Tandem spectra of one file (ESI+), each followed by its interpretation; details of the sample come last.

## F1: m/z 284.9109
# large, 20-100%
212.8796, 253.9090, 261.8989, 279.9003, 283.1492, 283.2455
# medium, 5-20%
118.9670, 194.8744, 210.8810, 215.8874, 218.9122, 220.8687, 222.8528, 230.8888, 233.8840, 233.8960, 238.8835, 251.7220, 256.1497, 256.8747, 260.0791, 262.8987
Likely inorganic or metal-containing ion. RT 759 s.

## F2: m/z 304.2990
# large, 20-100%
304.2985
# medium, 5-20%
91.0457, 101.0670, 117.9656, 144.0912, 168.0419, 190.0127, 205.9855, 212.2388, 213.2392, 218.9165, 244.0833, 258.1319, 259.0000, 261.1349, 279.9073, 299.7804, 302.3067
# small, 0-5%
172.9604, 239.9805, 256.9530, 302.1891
Tentative composition C21H38N+. RT 840 s.

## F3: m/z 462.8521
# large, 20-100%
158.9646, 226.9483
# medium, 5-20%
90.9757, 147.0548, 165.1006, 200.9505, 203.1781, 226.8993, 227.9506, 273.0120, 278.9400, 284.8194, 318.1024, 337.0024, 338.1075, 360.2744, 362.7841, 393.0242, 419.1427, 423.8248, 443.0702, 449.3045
Likely inorganic or metal-containing ion. A better scan would help confirm this. RT 848 s.

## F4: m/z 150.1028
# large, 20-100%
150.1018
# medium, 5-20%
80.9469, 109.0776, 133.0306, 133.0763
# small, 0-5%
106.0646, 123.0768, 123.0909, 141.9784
Tentative composition C8H12N3+. RT 878 s.

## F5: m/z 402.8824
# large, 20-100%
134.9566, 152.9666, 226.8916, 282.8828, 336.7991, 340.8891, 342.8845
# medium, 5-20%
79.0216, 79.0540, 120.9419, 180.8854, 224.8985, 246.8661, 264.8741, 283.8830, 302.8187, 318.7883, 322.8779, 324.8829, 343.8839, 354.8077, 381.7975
Likely inorganic or metal-containing ion. RT 899 s.

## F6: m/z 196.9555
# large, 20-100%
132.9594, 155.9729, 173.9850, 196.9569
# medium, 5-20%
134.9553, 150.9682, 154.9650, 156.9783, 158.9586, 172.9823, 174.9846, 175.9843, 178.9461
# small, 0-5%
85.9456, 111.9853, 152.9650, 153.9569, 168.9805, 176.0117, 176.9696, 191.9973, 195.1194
Likely inorganic or metal-containing ion. RT 899 s.

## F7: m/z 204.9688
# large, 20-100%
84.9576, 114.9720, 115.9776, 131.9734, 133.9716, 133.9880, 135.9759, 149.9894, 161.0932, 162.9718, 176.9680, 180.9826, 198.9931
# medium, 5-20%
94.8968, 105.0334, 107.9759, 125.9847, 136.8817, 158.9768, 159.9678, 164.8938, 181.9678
Likely inorganic or metal-containing ion. RT 900 s.

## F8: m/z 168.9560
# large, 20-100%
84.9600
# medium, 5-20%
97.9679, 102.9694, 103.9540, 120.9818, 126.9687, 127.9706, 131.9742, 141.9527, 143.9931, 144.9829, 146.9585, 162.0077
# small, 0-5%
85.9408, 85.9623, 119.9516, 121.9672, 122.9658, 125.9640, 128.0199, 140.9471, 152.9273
Likely inorganic or metal-containing ion. RT 900 s.

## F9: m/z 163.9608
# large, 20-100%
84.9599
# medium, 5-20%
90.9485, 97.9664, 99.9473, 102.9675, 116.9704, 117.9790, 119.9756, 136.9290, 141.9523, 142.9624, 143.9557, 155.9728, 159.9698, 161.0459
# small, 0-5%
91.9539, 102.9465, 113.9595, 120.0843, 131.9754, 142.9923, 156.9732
Likely inorganic or metal-containing ion. RT 900 s.

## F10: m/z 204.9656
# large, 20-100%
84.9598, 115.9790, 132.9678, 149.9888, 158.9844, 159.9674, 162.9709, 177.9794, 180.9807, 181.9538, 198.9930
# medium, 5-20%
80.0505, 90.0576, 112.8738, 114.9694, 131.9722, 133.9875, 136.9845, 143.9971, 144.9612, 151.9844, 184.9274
Likely inorganic or metal-containing ion. RT 901 s.

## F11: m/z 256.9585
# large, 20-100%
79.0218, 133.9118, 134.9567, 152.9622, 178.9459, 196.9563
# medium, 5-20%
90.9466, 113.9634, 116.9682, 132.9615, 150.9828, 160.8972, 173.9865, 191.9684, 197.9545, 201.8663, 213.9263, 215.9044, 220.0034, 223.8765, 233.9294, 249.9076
Likely inorganic or metal-containing ion. RT 901 s.

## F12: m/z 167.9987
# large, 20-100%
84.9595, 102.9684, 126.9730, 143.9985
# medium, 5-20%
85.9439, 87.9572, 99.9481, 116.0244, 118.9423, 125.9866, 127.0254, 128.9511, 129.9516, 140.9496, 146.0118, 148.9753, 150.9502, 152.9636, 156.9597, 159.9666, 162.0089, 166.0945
Likely inorganic or metal-containing ion. RT 901 s.

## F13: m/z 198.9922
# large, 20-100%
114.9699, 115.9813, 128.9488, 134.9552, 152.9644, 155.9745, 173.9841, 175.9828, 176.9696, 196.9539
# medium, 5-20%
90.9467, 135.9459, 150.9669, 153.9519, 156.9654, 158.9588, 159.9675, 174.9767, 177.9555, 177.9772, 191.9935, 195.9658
Likely inorganic or metal-containing ion. RT 901 s.

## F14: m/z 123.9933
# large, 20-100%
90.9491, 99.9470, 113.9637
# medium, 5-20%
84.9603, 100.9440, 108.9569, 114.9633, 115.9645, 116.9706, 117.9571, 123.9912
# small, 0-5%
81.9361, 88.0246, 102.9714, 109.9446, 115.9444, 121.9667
Likely inorganic or metal-containing ion. RT 901 s.

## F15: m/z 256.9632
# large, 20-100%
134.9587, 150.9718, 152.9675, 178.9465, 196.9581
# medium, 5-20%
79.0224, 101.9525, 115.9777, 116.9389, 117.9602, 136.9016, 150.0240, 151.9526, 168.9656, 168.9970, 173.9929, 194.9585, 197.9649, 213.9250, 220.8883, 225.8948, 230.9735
Likely inorganic or metal-containing ion. RT 902 s.

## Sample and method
Organism: Mus musculus
Instrument: Bruker impact HD (Q-TOF)
Preparation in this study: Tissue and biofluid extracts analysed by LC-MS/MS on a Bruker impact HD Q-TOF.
Sample metadata: time: embryonic day 17.5
Data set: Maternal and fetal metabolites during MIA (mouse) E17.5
